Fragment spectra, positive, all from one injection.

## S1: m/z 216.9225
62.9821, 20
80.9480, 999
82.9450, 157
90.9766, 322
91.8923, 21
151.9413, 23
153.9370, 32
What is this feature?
Reads as salt cluster ion (C2O2ClF3Na3+). Retention 6.7 min.

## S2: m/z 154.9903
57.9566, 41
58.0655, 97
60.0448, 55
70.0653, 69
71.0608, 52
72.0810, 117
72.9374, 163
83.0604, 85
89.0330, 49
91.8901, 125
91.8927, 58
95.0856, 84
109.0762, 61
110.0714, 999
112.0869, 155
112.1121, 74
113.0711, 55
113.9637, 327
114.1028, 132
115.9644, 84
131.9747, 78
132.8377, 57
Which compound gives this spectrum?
Reads as iron adduct ion (FeC4H7N2O+). This scan alone may not settle the call. Retention 6.7 min.

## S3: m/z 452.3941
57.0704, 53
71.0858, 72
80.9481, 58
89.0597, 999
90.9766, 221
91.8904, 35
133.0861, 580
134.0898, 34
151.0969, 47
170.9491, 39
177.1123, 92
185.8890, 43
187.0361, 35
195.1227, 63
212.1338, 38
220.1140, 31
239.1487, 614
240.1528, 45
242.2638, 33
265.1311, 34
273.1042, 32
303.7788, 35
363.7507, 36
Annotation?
Main product ions: 239.1487 C10H23O6+, 195.1227 C8H19O5+, 151.0969 C6H15O4+, 71.0858 C5H11+, 57.0704 C4H9+. [M+NH4]+ of C24H50O6; probably CCCCCCCCCCCCCCOCCOCCOCCOCCOCCO or a near isomer. Class: Organooxygen compounds. Retention 6.8 min.
Candidates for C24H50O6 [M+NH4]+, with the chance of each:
  CCCCCCCCCCCCCCOCCOCCOCCOCCOCCO (0.73)
  none of these (0.27)

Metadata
Species: Homo sapiens
Acquired on: Q Exactive
Study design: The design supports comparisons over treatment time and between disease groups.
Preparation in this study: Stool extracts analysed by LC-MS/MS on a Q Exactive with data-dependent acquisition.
Time: week 15
Clinical group: ulcerative colitis
Material: feces
Title: Untargeted Metabolomics Samples UCSD
